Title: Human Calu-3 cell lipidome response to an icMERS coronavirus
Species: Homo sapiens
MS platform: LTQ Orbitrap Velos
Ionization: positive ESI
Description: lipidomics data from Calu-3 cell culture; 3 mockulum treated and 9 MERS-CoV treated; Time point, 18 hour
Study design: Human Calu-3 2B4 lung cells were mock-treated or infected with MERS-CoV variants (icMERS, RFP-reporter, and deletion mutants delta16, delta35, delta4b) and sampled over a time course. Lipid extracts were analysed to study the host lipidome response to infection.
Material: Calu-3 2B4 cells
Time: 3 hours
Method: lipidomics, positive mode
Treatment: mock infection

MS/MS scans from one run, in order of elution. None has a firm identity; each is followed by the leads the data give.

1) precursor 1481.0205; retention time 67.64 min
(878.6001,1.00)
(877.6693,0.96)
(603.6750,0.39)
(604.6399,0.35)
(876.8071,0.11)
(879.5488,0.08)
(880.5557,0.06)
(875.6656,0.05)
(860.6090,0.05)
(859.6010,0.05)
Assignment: Ion formula probably C81H150NaO17P2+. The selected precursor is its M+1 isotope peak.

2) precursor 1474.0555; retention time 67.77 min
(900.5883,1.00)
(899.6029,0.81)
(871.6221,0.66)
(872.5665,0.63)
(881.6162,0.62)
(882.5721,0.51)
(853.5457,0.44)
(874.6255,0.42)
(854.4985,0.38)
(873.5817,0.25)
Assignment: Ion formula probably C81H152NO17P2+. The selected precursor is its M+1 isotope peak.

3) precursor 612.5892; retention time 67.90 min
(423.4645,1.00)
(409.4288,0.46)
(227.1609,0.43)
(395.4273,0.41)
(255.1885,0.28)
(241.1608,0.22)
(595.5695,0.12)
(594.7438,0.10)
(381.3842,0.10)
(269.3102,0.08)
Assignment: Ion formula probably C38H78NO4+.

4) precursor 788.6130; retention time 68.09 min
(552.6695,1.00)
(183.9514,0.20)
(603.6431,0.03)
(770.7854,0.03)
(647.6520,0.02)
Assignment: Ion formula probably C44H87NO8P+. Some main peaks are unassigned, so the spectrum may be mixed.

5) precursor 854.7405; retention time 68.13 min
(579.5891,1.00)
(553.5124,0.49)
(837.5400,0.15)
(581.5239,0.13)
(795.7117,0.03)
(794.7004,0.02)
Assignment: Ion formula C51H100NO8+; adduct and structure open. A better scan would help confirm this.

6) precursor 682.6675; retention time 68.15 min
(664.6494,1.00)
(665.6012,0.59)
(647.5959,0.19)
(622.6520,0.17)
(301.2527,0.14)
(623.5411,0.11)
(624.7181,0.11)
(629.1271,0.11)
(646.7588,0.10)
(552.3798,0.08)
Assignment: Ion formula probably C43H88NO4+.

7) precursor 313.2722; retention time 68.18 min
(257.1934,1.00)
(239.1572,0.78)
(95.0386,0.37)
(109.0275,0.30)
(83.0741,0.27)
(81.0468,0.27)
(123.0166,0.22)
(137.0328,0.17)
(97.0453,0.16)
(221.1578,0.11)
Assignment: Ion formula probably C19H37O3+. A better scan would help confirm this. Some main peaks are unassigned, so the spectrum may be mixed.

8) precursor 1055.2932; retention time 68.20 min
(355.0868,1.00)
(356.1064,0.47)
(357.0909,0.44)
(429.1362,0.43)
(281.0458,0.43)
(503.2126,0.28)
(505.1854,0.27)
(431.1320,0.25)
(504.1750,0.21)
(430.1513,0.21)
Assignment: Likely siloxane background ion. A better scan would help confirm this. Estimated probability 0.93.

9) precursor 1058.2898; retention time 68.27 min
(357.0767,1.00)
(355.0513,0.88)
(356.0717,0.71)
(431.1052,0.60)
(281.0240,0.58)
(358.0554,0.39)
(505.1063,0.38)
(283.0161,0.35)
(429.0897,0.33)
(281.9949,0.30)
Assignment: Likely siloxane background ion. A better scan would help confirm this. Estimated probability 0.93.

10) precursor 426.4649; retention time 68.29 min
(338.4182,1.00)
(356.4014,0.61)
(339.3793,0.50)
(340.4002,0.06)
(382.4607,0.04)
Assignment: Ion formula C28H60NO+; adduct and structure open. A better scan would help confirm this. Some main peaks are unassigned, so the spectrum may be mixed.

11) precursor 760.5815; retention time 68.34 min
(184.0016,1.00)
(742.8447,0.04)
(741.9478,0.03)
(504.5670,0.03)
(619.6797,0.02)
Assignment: Ion formula C42H83NO8P+; adduct and structure open. A better scan would help confirm this.

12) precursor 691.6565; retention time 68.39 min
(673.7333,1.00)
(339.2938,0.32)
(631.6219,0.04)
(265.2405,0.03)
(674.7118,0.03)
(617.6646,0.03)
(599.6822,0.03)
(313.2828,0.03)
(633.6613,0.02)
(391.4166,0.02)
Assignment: Ion formula probably C45H87O4+. This ion alone may not settle the call. Some main peaks are unassigned, so the spectrum may be mixed.

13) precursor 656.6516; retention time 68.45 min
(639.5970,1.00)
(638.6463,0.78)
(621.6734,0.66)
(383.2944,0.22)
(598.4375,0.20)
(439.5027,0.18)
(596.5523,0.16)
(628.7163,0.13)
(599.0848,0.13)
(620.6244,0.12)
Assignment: Ion formula probably C41H86NO4+.

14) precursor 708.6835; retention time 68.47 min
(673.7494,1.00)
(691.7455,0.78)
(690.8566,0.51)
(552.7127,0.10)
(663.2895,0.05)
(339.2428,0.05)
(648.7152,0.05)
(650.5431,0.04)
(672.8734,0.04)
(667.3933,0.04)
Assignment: Ion formula probably C45H90NO4+. A better scan would help confirm this. Some main peaks are unassigned, so the spectrum may be mixed.

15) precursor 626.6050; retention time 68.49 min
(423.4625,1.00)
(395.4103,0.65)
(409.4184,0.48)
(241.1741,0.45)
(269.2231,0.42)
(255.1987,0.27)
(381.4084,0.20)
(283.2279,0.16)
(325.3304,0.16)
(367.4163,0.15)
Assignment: Ion formula probably C39H80NO4+.

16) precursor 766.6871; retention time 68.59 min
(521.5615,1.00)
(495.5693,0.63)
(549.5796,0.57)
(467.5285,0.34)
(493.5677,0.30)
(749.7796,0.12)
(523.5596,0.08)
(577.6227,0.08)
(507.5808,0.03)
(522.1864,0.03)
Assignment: Ion formula C47H92NO6+; adduct and structure open. A better scan would help confirm this.

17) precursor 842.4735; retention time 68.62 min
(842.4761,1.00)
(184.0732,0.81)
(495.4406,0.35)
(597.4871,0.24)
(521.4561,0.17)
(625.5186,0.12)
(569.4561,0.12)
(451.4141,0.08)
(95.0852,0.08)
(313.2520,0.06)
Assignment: By mass alone: 95.0852 C7H11+. No confident formula. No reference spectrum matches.

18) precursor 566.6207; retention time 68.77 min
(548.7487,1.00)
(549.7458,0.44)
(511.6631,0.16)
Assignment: Ion formula probably C38H80NO+. A better scan would help confirm this.

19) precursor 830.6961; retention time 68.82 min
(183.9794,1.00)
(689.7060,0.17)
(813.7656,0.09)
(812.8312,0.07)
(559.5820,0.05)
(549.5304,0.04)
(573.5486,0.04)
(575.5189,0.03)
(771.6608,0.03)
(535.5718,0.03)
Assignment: Ion formula probably C48H97NO7P+.

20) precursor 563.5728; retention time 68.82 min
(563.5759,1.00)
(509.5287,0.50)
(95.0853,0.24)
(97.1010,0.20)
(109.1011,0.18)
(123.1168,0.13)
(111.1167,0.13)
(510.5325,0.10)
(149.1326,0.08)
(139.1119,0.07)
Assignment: Ion formula probably C38H75O2+. A better scan would help confirm this. Estimated probability 0.78.
Peak formulas, by exact mass: m/z 95.0853 C7H11+ | m/z 97.1010 C7H13+ | m/z 109.1011 C8H13+ | m/z 111.1167 C8H15+ | m/z 123.1168 C9H15+ | m/z 139.1119 C9H15O+ | m/z 149.1326 C11H17+ | m/z 509.5287 C34H69O2+ | m/z 563.5759 precursor

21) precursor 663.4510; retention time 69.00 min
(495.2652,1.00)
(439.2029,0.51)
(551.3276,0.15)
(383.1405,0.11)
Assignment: Likely Tris(2,4-di-tert-butylphenyl)phosphate, CC(C)(C)c1ccc(OP(=O)(Oc2ccc(C(C)(C)C)cc2C(C)(C)C)Oc2ccc(C(C)(C)C)cc2C(C)(C)C)c(C(C)(C)C)c1 or a close isomer (C42H63O4P, [M+H]+). Likely class: Organic phosphoric acids and derivatives. Estimated probability 0.83.
Peak formulas, by exact mass: m/z 383.1405 C22H24O4P+ | m/z 439.2029 C26H32O4P+ | m/z 495.2652 C30H40O4P+ | m/z 551.3276 C34H48O4P+
Ranked candidates for C42H63O4P [M+H]+: 0.43 Tris(2,4-di-tert-butylphenyl)phosphate, CC(C)(C)c1ccc(OP(=O)(Oc2ccc(C(C)(C)C)cc2C(C)(C)C)Oc2ccc(C(C)(C)C)cc2C(C)(C)C)c(C(C)(C)C)c1 | 0.03 tris(3,5-ditert-butylphenyl) phosphate, CC(C)(C)c1cc(OP(=O)(Oc2cc(C(C)(C)C)cc(C(C)(C)C)c2)Oc2cc(C(C)(C)C)cc(C(C)(C)C)c2)cc(C(C)(C)C)c1 | 0.54 something else

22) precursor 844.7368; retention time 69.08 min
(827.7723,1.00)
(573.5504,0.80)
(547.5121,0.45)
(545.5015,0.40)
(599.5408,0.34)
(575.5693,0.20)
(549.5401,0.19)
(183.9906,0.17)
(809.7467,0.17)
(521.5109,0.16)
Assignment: Ion formula probably C53H98NO6+.

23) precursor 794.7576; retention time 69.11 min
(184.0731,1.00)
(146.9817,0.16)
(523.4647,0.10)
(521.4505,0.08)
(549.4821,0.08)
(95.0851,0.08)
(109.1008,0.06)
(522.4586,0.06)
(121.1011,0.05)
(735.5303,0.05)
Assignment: By mass alone: 121.1011 C9H13+, 109.1008 C8H13+, 95.0851 C7H11+. No confident formula. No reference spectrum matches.

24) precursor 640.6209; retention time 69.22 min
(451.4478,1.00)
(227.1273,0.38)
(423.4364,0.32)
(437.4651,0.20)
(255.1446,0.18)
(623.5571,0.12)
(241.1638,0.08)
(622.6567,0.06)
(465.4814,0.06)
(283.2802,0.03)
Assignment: Ion formula probably C40H82NO4+. A better scan would help confirm this.

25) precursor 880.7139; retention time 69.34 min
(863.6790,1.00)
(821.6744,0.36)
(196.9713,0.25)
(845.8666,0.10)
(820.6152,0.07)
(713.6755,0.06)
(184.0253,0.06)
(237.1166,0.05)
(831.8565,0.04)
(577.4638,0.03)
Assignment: Ion formula probably C52H99NO7P+. A better scan would help confirm this.

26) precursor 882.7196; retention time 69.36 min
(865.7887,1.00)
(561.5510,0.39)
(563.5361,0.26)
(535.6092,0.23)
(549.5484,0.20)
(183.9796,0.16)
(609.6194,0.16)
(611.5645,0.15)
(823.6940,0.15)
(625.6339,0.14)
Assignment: Ion formula probably C52H99NO7P+. The selected precursor is its M+2 isotope peak.

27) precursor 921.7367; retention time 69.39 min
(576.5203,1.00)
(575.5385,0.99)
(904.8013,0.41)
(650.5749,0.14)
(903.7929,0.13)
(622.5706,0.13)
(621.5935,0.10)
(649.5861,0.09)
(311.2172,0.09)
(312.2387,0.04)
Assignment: Ion formula probably C54H102N2O7P+. This ion alone may not settle the call.

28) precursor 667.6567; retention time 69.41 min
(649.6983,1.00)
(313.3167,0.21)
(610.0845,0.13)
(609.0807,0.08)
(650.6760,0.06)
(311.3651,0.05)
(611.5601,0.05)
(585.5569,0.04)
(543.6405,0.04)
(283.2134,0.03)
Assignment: Ion formula probably C43H87O4+. A better scan would help confirm this. Some main peaks are unassigned, so the spectrum may be mixed.

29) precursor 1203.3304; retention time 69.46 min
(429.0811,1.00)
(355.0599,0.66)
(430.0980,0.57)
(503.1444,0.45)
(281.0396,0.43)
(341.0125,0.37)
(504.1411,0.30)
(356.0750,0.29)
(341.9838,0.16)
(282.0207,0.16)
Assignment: Likely siloxane background ion. A better scan would help confirm this. Estimated probability 0.93.

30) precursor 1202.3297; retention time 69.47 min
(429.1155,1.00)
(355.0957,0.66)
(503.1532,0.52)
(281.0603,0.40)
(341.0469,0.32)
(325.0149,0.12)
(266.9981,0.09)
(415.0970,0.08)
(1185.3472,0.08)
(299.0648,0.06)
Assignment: Likely siloxane background ion. A better scan would help confirm this. Estimated probability 0.93.
